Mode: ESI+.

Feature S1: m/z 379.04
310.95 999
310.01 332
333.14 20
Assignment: Likely inorganic or metal-containing ion. A better scan would help confirm this. Confidence 0.78. Retention 967 s. CE 35.

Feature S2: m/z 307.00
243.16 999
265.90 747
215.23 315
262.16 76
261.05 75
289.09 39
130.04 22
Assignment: Likely inorganic or metal-containing ion. A better scan would help confirm this. Confidence 0.78. Retention 1007 s. CE 35.

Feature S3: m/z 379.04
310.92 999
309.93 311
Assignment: Likely inorganic or metal-containing ion. A better scan would help confirm this. Confidence 0.78. Retention 1014 s. CE 35.

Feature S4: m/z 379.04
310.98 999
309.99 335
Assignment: Likely inorganic or metal-containing ion. A better scan would help confirm this. Confidence 0.78. Retention 1017 s. CE 35.

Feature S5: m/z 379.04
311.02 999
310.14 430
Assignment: Likely inorganic or metal-containing ion. A better scan would help confirm this. Confidence 0.78. Retention 1019 s. CE 35.

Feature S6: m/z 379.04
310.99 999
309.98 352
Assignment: Likely inorganic or metal-containing ion. A better scan would help confirm this. Confidence 0.78. Retention 1028 s. CE 35.

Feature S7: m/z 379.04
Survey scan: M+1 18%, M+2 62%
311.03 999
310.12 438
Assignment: Likely inorganic or metal-containing ion. A better scan would help confirm this. Confidence 0.78. Retention 1087 s. CE 35.

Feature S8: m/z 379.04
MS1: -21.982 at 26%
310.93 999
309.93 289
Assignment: Likely inorganic or metal-containing ion. A better scan would help confirm this. Confidence 0.78. Retention 1226 s. CE 35.

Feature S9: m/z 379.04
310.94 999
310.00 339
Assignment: Likely inorganic or metal-containing ion. A better scan would help confirm this. Confidence 0.78. Retention 1227 s. CE 35.

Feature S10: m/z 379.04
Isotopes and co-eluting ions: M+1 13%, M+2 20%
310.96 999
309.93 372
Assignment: Likely inorganic or metal-containing ion. Confidence 0.80. Retention 1229 s. CE 35.

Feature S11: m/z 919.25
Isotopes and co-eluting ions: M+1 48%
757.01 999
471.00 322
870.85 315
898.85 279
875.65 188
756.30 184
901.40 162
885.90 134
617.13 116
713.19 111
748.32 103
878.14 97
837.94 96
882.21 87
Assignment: Ion formula probably C42H47O23+. A better scan would help confirm this. Retention 1353 s. CE 35.

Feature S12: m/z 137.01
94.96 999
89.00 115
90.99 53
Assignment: Likely inorganic or metal-containing ion. Confidence 0.65. Retention 1388 s. CE 35.

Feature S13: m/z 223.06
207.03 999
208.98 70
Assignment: Likely siloxane background ion. A better scan would help confirm this. Confidence 0.93. Retention 1580 s. CE 35.

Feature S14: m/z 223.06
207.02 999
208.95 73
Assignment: Likely siloxane background ion. A better scan would help confirm this. Confidence 0.93. Retention 1609 s. CE 35.

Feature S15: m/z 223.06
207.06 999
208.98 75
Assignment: Likely siloxane background ion. A better scan would help confirm this. Confidence 0.93. The spectrum may be mixed. Retention 1610 s. CE 35.

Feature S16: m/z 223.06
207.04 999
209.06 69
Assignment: Likely siloxane background ion. A better scan would help confirm this. Confidence 0.93. Retention 1612 s. CE 35.

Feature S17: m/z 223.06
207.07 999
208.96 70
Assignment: Likely siloxane background ion. A better scan would help confirm this. Confidence 0.93. Retention 1626 s. CE 35.

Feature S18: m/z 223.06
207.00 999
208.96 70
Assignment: Likely siloxane background ion. A better scan would help confirm this. Confidence 0.93. Retention 1627 s. CE 35.

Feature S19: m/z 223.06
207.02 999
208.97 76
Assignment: Likely siloxane background ion. A better scan would help confirm this. Confidence 0.93. Retention 1629 s. CE 35.

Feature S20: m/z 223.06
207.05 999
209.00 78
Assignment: Likely siloxane background ion. A better scan would help confirm this. Confidence 0.93. The spectrum may be mixed. Retention 1631 s. CE 35.

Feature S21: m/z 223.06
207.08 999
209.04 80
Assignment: Likely siloxane background ion. A better scan would help confirm this. Confidence 0.93. The spectrum may be mixed. Retention 1633 s. CE 35.

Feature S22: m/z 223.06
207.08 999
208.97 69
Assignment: Likely siloxane background ion. A better scan would help confirm this. Confidence 0.93. The spectrum may be mixed. Retention 1635 s. CE 35.

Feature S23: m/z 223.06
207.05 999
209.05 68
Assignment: Likely siloxane background ion. A better scan would help confirm this. Confidence 0.93. The spectrum may be mixed. Retention 1652 s. CE 35.

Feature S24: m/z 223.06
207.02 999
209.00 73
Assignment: Likely siloxane background ion. A better scan would help confirm this. Confidence 0.93. Retention 1663 s. CE 35.

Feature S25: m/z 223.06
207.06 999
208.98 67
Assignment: Likely siloxane background ion. A better scan would help confirm this. Confidence 0.93. Retention 1666 s. CE 35.

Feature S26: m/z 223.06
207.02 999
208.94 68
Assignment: Likely siloxane background ion. A better scan would help confirm this. Confidence 0.93. The spectrum may be mixed. Retention 1669 s. CE 35.

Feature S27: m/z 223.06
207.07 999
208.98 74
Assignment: Likely siloxane background ion. A better scan would help confirm this. Confidence 0.93. Retention 1676 s. CE 35.

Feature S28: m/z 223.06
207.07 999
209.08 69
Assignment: Likely siloxane background ion. A better scan would help confirm this. Confidence 0.93. Retention 1724 s. CE 35.

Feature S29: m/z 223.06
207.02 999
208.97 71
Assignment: Likely siloxane background ion. A better scan would help confirm this. Confidence 0.93. Retention 1728 s. CE 35.

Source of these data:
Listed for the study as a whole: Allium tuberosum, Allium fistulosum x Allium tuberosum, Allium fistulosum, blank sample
Instrument: LTQ-FT (Thermo Fisher Scientific)
Sample metadata: tissue: leaf; organism: Allium fistulosum x Allium tuberosum; cultivar: Nakamidori
Study: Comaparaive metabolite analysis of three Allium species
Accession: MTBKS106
